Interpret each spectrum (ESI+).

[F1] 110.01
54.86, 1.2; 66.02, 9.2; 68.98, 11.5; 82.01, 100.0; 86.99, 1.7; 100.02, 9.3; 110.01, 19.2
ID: Reads as magnesium adduct ion (MgC3H4NO2+). This scan alone may not settle the call. Observed at 49 s.

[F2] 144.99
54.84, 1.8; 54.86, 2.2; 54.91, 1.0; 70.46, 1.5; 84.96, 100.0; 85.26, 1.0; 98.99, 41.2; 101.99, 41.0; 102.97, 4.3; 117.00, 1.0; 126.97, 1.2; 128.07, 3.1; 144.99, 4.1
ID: Likely inorganic or metal-containing ion. This scan alone may not settle the call. Observed at 51 s.

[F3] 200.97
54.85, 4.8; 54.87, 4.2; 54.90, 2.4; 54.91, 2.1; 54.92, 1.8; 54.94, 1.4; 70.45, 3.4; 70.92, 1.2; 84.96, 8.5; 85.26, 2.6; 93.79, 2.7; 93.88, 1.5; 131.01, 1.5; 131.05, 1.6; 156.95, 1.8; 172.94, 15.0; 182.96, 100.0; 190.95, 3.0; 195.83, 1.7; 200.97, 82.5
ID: Likely inorganic or metal-containing ion. This scan alone may not settle the call. Observed at 51 s.

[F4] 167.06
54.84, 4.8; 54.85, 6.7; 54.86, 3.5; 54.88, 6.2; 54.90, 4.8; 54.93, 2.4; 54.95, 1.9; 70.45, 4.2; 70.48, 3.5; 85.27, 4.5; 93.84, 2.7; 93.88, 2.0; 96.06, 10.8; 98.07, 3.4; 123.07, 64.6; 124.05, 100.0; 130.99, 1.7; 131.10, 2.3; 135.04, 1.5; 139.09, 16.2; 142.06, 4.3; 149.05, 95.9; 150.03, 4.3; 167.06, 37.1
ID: Likely formula C6H6N4O2 ([M+H]+, ion C6H7N4O2+). This scan alone may not settle the call. Observed at 105 s.
Chance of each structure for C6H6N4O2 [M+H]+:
  3-Methylxanthine, Cn1c(=O)[nH]c(=O)c2[nH]cnc21: 34%
  7-methylxanthine, Cn1cnc2nc(O)nc(O)c21: 9%
  5-amino-3-methylimidazo[4,5-d][1,3]oxazin-7-one, Cn1cnc2c(=O)oc(N)nc21: 6%
  7-methyl-3,9-dihydropurine-2,8-dione, Cn1c(=O)[nH]c2[nH]c(=O)ncc21: 5%
  9-Methylxanthine, Cn1cnc2c(=O)[nH]c(=O)[nH]c21: 5%
  other: 41%

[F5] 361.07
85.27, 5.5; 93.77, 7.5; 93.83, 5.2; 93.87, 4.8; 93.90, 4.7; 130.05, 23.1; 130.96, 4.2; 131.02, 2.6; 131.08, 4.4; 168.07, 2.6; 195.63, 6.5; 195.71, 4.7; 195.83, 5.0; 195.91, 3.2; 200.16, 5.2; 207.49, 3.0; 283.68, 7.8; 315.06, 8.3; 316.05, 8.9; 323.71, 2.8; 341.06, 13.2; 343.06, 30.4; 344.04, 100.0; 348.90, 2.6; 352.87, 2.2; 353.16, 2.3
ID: Best ion formula, uncertain: C16H14ClN4O4+. This scan alone may not settle the call. Observed at 111 s.

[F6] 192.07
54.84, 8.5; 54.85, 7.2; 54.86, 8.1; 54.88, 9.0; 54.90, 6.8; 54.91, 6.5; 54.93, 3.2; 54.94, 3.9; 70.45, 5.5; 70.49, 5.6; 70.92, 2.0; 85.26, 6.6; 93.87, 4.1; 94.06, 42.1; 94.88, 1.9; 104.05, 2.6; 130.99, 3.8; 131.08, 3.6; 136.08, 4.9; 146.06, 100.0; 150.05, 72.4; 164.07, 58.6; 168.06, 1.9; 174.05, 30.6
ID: Likely formula C10H9NO3 ([M+H]+, ion C10H10NO3+). This scan alone may not settle the call. Observed at 122 s.

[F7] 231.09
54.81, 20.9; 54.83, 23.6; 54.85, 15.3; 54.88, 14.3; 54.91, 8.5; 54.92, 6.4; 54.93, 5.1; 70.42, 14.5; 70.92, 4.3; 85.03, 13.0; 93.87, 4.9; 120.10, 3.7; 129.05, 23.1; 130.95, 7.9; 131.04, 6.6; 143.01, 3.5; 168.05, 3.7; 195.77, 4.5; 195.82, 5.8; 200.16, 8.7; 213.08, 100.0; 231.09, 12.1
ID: Best ion formula, uncertain: C10H15O6+. Possibly formed in the source. Observed at 149 s.

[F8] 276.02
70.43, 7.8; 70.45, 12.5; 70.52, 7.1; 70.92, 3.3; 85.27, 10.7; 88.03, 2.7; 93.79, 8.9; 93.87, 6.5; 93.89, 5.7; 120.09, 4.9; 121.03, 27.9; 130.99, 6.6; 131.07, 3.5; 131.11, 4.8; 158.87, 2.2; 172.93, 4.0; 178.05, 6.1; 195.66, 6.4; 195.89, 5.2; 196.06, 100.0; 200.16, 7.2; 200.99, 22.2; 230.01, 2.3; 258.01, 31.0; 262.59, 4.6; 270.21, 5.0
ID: Likely formula C9H9NO7S ([M+H]+, ion C9H10NO7S+). This scan alone may not settle the call. Observed at 155 s.
Chance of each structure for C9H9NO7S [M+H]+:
  4-Hydroxyhippuric acid sulfate, O=C(O)CNC(=O)c1cccc(OS(=O)(=O)O)c1: 13%
  other: 87%

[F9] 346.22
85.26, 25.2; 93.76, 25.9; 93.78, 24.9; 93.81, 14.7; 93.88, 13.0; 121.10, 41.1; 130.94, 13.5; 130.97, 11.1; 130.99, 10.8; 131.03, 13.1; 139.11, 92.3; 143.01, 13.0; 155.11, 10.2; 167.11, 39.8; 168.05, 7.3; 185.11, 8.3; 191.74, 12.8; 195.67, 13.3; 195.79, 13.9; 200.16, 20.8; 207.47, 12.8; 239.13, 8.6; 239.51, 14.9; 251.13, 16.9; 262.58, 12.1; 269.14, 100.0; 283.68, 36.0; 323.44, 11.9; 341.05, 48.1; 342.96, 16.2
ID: Best ion formula, uncertain: C17H32NO6+. This scan alone may not settle the call. Observed at 166 s.

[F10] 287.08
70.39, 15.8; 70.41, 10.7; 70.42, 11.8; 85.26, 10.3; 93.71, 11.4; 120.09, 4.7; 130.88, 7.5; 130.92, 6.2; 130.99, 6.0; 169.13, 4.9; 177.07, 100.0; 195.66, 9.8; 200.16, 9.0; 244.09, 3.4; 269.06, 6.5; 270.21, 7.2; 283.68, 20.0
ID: Best ion formula, uncertain: C9H21O6P2+. This scan alone may not settle the call. Observed at 173 s.

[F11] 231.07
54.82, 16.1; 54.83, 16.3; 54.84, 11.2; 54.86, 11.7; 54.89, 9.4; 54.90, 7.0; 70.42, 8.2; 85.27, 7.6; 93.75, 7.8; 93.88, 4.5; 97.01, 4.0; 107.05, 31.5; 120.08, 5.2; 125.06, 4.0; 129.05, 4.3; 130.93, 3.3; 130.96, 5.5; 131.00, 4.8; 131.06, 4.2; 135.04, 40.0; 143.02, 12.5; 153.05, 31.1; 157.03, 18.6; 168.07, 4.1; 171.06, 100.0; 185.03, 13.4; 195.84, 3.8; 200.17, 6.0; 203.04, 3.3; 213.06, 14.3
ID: Best ion formula, uncertain: C10H15O4S+. The call may need more than this one scan. Observed at 194 s.

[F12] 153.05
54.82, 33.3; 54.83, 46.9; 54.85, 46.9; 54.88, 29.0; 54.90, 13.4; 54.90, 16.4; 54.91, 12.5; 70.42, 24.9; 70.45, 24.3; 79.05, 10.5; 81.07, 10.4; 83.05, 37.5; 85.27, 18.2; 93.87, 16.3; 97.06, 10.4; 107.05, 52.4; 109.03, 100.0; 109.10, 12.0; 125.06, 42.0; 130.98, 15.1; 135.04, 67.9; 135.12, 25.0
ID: Best ion formula, uncertain: C8H9O3+. This scan alone may not settle the call. Observed at 194 s.

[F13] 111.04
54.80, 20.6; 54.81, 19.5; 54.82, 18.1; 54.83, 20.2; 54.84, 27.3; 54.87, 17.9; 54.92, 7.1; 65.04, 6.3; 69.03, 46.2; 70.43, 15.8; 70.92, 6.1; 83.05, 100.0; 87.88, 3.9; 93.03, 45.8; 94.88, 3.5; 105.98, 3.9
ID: Best ion formula, uncertain: C6H7O2+. This scan alone may not settle the call. Observed at 244 s.

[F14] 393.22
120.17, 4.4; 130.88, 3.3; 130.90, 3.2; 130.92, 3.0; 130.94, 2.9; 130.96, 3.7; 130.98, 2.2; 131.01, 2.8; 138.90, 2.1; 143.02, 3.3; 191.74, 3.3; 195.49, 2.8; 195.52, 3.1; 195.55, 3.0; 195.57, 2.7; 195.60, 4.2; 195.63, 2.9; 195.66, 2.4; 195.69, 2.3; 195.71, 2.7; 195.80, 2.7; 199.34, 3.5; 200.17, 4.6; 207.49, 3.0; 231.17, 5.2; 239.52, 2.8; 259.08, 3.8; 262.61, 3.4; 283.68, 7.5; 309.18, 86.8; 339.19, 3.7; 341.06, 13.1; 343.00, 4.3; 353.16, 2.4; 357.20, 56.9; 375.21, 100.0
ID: Likely formula C17H32N2O8 ([M+H]+, ion C17H33N2O8+). This scan alone may not settle the call. Observed at 248 s.

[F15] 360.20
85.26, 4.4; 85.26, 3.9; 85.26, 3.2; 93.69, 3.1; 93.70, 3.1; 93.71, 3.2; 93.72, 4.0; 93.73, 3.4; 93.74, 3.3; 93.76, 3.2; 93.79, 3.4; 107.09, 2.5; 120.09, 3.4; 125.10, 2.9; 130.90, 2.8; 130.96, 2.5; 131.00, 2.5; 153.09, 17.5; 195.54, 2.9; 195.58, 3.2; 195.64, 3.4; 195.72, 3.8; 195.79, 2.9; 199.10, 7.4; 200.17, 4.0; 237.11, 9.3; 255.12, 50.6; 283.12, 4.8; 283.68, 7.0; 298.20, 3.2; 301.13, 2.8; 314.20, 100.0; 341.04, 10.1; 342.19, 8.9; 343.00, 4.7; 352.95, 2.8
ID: Best ion formula, uncertain: C17H30NO7+. This scan alone may not settle the call. Observed at 254 s.

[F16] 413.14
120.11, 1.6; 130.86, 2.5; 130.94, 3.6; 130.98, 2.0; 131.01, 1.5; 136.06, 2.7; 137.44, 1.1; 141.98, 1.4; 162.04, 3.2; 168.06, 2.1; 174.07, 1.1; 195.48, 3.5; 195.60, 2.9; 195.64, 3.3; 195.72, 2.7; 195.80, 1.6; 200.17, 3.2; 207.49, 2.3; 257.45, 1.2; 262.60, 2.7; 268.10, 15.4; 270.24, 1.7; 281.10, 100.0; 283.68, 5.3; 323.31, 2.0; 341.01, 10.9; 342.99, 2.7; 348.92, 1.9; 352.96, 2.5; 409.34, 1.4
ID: Likely N6-Threonylcarbamoyladenosine, CC(O)C(NC(=O)Nc1ncnc2c1ncn2C1OC(CO)C(O)C1O)C(=O)O (C15H20N6O8, [M+H]+). This scan alone may not settle the call. Observed at 257 s.
Chance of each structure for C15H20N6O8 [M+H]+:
  N6-Threonylcarbamoyladenosine, CC(O)C(NC(=O)Nc1ncnc2c1ncn2C1OC(CO)C(O)C1O)C(=O)O: 75%
  other: 25%

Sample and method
Organism: Homo sapiens
Acquired on: LTQ Orbitrap
Study design: Postprandial urine metabolomics in a randomized, single-blinded, two-arm trial of bilberry (Vaccinium myrtillus) and blueberry (Vaccinium corymbosum) supplements. Urine was collected at baseline and several times after intake to follow metabolite kinetics. The data were used to test feature-based molecular networking with nutrition-specific spectral libraries.
Treatment: bilberry (Vaccinium myrtillus) supplement
Method: positive ionization, DDA, LTQ Orbitrap
Material: urine
Time: 60 min
Study: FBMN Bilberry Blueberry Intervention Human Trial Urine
